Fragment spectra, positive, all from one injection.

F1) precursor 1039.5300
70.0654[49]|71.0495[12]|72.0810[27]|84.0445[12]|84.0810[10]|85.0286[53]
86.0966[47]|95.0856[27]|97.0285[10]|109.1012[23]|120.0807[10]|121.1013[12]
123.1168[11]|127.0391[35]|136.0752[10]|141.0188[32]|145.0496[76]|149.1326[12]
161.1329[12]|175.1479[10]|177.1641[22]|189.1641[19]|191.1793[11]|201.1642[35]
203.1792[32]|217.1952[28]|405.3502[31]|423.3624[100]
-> Fragments with one fitting formula: 161.1329 C12H17+, 149.1326 C11H17+, 141.0188 C6H5O4+, 127.0391 C6H7O3+, 123.1168 C9H15+, 121.1013 C9H13+, 120.0807 C8H10N+, 109.1012 C8H13+, 97.0285 C5H5O2+, 95.0856 C7H11+, 86.0966 C5H12N+, 85.0286 C4H5O2+, 84.0810 C5H10N+, 84.0445 C4H6NO+, 72.0810 C4H10N+, 71.0495 C4H7O+, 70.0654 C4H8N+. RT = 5.4 min

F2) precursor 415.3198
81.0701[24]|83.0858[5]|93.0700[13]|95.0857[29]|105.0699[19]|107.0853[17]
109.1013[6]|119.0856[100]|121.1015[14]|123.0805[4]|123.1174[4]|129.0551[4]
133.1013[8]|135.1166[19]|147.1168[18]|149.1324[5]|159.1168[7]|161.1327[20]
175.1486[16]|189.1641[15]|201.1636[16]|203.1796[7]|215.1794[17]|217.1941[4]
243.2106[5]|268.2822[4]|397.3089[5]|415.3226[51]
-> Ion formula C27H43O3+; adduct and structure open. This scan alone may not settle the call. RT = 5.6 min.
Peak formulas, by exact mass: m/z 415.3226 C27H43O3+ (precursor); m/z 397.3089 C27H41O2+; m/z 243.2106 C18H27+; m/z 215.1794 C16H23+; m/z 203.1796 C15H23+; m/z 201.1636 C15H21+; m/z 189.1641 C14H21+; m/z 175.1486 C13H19+; m/z 161.1327 C12H17+; m/z 159.1168 C12H15+; m/z 149.1324 C11H17+; m/z 147.1168 C11H15+; m/z 135.1166 C10H15+; m/z 133.1013 C10H13+; m/z 129.0551 C6H9O3+; m/z 123.1174 C9H15+; m/z 123.0805 C8H11O+; m/z 121.1015 C9H13+; m/z 119.0856 C9H11+; m/z 109.1013 C8H13+; m/z 107.0853 C8H11+; m/z 105.0699 C8H9+; m/z 95.0857 C7H11+; m/z 93.0700 C7H9+; m/z 83.0858 C6H11+; m/z 81.0701 C6H9+

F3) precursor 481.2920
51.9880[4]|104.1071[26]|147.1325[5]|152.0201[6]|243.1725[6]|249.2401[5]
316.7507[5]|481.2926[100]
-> Ion formula C23H46O8P+; adduct and structure open. This scan alone may not settle the call. RT = 6.4 min

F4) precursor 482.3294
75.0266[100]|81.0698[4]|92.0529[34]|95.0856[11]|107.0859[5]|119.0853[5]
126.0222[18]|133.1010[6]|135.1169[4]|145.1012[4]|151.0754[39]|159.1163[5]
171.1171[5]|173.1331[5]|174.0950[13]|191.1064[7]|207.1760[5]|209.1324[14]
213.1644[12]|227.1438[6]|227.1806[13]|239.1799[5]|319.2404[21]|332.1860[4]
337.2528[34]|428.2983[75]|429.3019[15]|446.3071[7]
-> Tentatively CSCCNC(=O)CCC(C)C1CCC2C3C(O)CC4CC(O)CCC4(C)C3CC(O)C12C or a related isomer (C27H47NO4S, [M+H]+). Class: Steroids and steroid derivatives. RT = 5.1 min.
Chance of each structure for C27H47NO4S [M+H]+: CSCCNC(=O)CCC(C)C1CCC2C3C(O)CC4CC(O)CCC4(C)C3CC(O)C12C, p=0.40; CSCCNC(=O)CCC(C)C1CCC2C3C(O)C(O)C4CC(O)CCC4(C)C3CCC12C, p=0.13; other, p=0.47
Peak formulas, by exact mass: m/z 446.3071 C27H44NO2S+; m/z 428.2983 C27H42NOS+; m/z 337.2528 C24H33O+; m/z 239.1799 C18H23+; m/z 227.1806 C17H23+; m/z 227.1438 C16H19O+; m/z 213.1644 C16H21+; m/z 209.1324 C16H17+; m/z 191.1064 C12H15O2+; m/z 174.0950 C8H16NOS+; m/z 173.1331 C13H17+; m/z 171.1171 C13H15+; m/z 159.1163 C12H15+; m/z 151.0754 C9H11O2+; m/z 145.1012 C11H13+; m/z 133.1010 C10H13+; m/z 126.0222 C2H8NO3S+; m/z 119.0853 C9H11+; m/z 107.0859 C8H11+; m/z 95.0856 C7H11+; m/z 92.0529 C3H10NS+; m/z 81.0698 C6H9+; m/z 75.0266 C3H7S+

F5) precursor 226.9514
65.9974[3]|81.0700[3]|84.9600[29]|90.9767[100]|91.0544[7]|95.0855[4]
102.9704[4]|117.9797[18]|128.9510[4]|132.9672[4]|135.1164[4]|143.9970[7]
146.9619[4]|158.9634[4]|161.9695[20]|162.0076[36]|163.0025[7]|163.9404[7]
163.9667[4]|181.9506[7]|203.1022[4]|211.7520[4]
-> Likely salt cluster ion: C3HO4F3Na3+. RT = 5.4 min

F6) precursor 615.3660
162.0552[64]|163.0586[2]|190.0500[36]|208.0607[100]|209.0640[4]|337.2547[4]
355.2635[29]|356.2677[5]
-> Ion formula probably C34H51N2O8+. Class: Steroids and steroid derivatives. RT = 5.6 min.
Peak formulas, by exact mass: m/z 355.2635 C24H35O2+; m/z 208.0607 C10H10NO4+; m/z 190.0500 C10H8NO3+; m/z 162.0552 C9H8NO2+

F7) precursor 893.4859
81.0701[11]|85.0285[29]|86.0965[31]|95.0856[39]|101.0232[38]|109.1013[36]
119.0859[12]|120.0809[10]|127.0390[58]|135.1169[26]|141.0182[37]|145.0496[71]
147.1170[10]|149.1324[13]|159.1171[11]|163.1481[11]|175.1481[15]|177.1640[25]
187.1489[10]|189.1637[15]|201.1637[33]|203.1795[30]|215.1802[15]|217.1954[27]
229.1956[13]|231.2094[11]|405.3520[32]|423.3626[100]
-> Fragments with one fitting formula: 163.1481 C12H19+, 159.1171 C12H15+, 149.1324 C11H17+, 147.1170 C11H15+, 135.1169 C10H15+, 127.0390 C6H7O3+, 120.0809 C8H10N+, 119.0859 C9H11+, 109.1013 C8H13+, 101.0232 C4H5O3+, 95.0856 C7H11+, 86.0965 C5H12N+, 85.0285 C4H5O2+, 81.0701 C6H9+. RT = 5.5 min

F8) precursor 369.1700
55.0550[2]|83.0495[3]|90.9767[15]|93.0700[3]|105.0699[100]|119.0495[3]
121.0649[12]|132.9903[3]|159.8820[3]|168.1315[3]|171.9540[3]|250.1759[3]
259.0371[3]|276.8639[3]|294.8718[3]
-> Ion formula probably C22H25O5+. Another ion of the same compound would help confirm this. RT = 6.1 min.
Peak formulas, by exact mass: m/z 121.0649 C8H9O+; m/z 105.0699 C8H9+

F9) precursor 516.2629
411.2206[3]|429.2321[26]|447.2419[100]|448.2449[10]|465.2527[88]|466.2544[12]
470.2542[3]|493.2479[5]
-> Ranked ion formulas (unconfirmed): C25H42NO8S+ (77% of fragment height). The first would be C25H41NO8S as [M+H]+. Assuming C25H42NO8S+: fragment formulas: 447.2419 C22H39O7S+, 429.2321 C22H37O6S+. RT = 5.4 min

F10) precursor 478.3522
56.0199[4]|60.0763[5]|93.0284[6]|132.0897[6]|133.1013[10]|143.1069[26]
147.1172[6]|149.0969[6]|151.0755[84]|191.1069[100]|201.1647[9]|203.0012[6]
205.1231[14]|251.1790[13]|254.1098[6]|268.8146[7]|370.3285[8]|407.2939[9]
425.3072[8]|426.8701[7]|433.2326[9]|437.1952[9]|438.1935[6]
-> Ion C28H48NO5+, likely [M+NH4]+ of C28H44O5; structure open. RT = 5.5 min.
Peak formulas, by exact mass: m/z 425.3072 C28H41O3+; m/z 407.2939 C28H39O2+; m/z 251.1790 C19H23+; m/z 205.1231 C13H17O2+; m/z 201.1647 C15H21+; m/z 191.1069 C12H15O2+; m/z 151.0755 C9H11O2+; m/z 149.0969 C10H13O+; m/z 147.1172 C11H15+; m/z 143.1069 C8H15O2+; m/z 133.1013 C10H13+

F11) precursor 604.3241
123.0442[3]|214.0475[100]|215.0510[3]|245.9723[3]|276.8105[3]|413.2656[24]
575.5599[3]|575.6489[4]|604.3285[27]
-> Ion formula probably C34H47NNaO7+. RT = 5.9 min.
Chance of each structure for C34H47NO7 [M+Na]+: CC(CCC(=O)O)C1CCC2C3C(O)CC4CC(OC(=O)CC5C(=O)Nc6ccccc65)CCC4(C)C3CC(O)C12C (in silico), p=0.23; other, p=0.77
Peak formulas, by exact mass: m/z 604.3285 C34H47NNaO7+ (precursor); m/z 413.2656 C24H38NaO4+; m/z 214.0475 C10H9NNaO3+

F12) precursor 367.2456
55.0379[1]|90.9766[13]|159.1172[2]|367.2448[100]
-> Ion formula probably C19H36NaO5+. Another ion of the same compound would help confirm this. RT = 5.3 min

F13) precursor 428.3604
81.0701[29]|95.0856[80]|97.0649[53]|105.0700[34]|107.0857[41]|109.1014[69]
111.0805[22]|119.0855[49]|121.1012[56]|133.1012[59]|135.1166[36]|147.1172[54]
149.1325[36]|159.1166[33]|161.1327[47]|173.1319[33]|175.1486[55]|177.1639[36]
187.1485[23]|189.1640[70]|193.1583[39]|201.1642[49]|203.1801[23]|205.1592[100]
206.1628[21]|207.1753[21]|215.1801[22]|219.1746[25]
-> Ion formula probably C29H47O2+. What was isolated is the M+1 isotope of that ion. RT = 6.3 min

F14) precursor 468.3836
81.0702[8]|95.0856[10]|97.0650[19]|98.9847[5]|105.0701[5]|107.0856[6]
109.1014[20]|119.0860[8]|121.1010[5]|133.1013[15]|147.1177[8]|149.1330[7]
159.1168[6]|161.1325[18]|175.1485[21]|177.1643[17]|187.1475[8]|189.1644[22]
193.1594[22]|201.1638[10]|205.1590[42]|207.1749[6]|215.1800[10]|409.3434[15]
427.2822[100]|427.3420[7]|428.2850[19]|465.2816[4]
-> Ion formula probably C31H50NO2+. Another ion of the same compound would help confirm this. RT = 6.3 min.
Peak formulas, by exact mass: m/z 215.1800 C16H23+; m/z 207.1749 C14H23O+; m/z 205.1590 C14H21O+; m/z 201.1638 C15H21+; m/z 193.1594 C13H21O+; m/z 189.1644 C14H21+; m/z 187.1475 C14H19+; m/z 177.1643 C13H21+; m/z 175.1485 C13H19+; m/z 161.1325 C12H17+; m/z 159.1168 C12H15+; m/z 149.1330 C11H17+; m/z 147.1177 C11H15+; m/z 133.1013 C10H13+; m/z 121.1010 C9H13+; m/z 119.0860 C9H11+; m/z 109.1014 C8H13+; m/z 107.0856 C8H11+; m/z 105.0701 C8H9+; m/z 97.0650 C6H9O+; m/z 95.0856 C7H11+; m/z 81.0702 C6H9+

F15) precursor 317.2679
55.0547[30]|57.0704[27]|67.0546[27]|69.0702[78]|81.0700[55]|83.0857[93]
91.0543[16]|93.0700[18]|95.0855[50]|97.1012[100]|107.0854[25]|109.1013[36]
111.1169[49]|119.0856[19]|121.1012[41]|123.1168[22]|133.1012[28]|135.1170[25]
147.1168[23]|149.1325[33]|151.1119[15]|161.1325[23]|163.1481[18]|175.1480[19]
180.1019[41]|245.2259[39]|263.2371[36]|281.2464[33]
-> [M+H]+ of C18H36O4; probably 9,10-Dihydroxystearic acid, CCCCCCCCC(O)C(O)CCCCCCCC(=O)O or a near isomer. Class: Fatty Acyls. RT = 5.1 min.
Peak formulas, by exact mass: m/z 281.2464 C18H33O2+; m/z 263.2371 C18H31O+; m/z 245.2259 C18H29+; m/z 163.1481 C12H19+; m/z 161.1325 C12H17+; m/z 151.1119 C10H15O+; m/z 149.1325 C11H17+; m/z 147.1168 C11H15+; m/z 135.1170 C10H15+; m/z 133.1012 C10H13+; m/z 123.1168 C9H15+; m/z 121.1012 C9H13+; m/z 119.0856 C9H11+; m/z 111.1169 C8H15+; m/z 109.1013 C8H13+; m/z 107.0854 C8H11+; m/z 97.1012 C7H13+; m/z 95.0855 C7H11+; m/z 93.0700 C7H9+; m/z 91.0543 C7H7+; m/z 83.0857 C6H11+; m/z 81.0700 C6H9+; m/z 69.0702 C5H9+; m/z 67.0546 C5H7+; m/z 57.0704 C4H9+; m/z 55.0547 C4H7+

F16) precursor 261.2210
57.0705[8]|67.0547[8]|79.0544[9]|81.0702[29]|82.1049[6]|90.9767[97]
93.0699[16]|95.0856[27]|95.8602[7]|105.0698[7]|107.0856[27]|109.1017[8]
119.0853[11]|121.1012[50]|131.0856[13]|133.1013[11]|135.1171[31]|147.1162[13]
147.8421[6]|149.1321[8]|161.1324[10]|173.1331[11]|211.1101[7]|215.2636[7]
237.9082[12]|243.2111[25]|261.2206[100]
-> Ion formula C18H29O+; adduct and structure open. RT = 5.3 min.
Peak formulas, by exact mass: m/z 261.2206 C18H29O+ (precursor); m/z 243.2111 C18H27+; m/z 173.1331 C13H17+; m/z 161.1324 C12H17+; m/z 149.1321 C11H17+; m/z 147.1162 C11H15+; m/z 135.1171 C10H15+; m/z 133.1013 C10H13+; m/z 131.0856 C10H11+; m/z 121.1012 C9H13+; m/z 119.0853 C9H11+; m/z 109.1017 C8H13+; m/z 107.0856 C8H11+; m/z 105.0698 C8H9+; m/z 95.0856 C7H11+; m/z 93.0699 C7H9+; m/z 81.0702 C6H9+; m/z 79.0544 C6H7+; m/z 67.0547 C5H7+; m/z 57.0705 C4H9+

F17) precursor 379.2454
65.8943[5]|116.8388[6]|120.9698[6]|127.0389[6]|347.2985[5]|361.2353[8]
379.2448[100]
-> Ion formula probably C20H36NaO5+. RT = 5.6 min

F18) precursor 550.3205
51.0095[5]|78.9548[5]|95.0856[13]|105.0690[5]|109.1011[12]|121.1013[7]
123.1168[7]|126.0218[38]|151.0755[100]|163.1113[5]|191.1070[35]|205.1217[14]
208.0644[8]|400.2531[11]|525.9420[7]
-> Ion C30H48NO6S+, likely [M+H]+ of C30H47NO6S; structure open. Class: Prenol lipids. RT = 6.1 min.
Peak formulas, by exact mass: m/z 400.2531 C21H38NO4S+; m/z 208.0644 C7H14NO4S+; m/z 205.1217 C13H17O2+; m/z 191.1070 C12H15O2+; m/z 163.1113 C11H15O+; m/z 151.0755 C9H11O2+; m/z 126.0218 C2H8NO3S+; m/z 123.1168 C9H15+; m/z 121.1013 C9H13+; m/z 109.1011 C8H13+; m/z 105.0690 C8H9+; m/z 95.0856 C7H11+

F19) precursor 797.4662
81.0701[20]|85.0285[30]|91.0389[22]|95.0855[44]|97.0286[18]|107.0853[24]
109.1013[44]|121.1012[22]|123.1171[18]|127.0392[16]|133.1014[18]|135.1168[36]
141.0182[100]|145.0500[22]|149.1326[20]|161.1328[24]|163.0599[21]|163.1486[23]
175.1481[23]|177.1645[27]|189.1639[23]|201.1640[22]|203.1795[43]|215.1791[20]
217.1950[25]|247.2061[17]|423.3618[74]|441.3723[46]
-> Tentatively Soyasaponin III, CC1(C)CC(O)C2(C)CCC3(C)C(=CCC4C5(C)CCC(OC6OC(C(=O)O)C(O)C(O)C6OC6OC(CO)C(O)C(O)C6O)C(C)(CO)C5CCC43C)C2C1 or a related isomer (C42H68O14, [M+H]+). RT = 5.1 min.
Chance of each structure for C42H68O14 [M+H]+: Soyasaponin III, CC1(C)CC(O)C2(C)CCC3(C)C(=CCC4C5(C)CCC(OC6OC(C(=O)O)C(O)C(O)C6OC6OC(CO)C(O)C(O)C6O)C(C)(CO)C5CCC43C)C2C1, p=0.29; other, p=0.71
Peak formulas, by exact mass: m/z 441.3723 C30H49O2+; m/z 423.3618 C30H47O+; m/z 247.2061 C17H27O+; m/z 217.1950 C16H25+; m/z 215.1791 C16H23+; m/z 203.1795 C15H23+; m/z 201.1640 C15H21+; m/z 189.1639 C14H21+; m/z 177.1645 C13H21+; m/z 175.1481 C13H19+; m/z 163.1486 C12H19+; m/z 163.0599 C6H11O5+; m/z 161.1328 C12H17+; m/z 149.1326 C11H17+; m/z 145.0500 C6H9O4+; m/z 141.0182 C6H5O4+; m/z 135.1168 C10H15+; m/z 133.1014 C10H13+; m/z 127.0392 C6H7O3+; m/z 123.1171 C9H15+; m/z 121.1012 C9H13+; m/z 109.1013 C8H13+; m/z 107.0853 C8H11+; m/z 97.0286 C5H5O2+; m/z 95.0855 C7H11+; m/z 91.0389 C3H7O3+; m/z 85.0285 C4H5O2+; m/z 81.0701 C6H9+
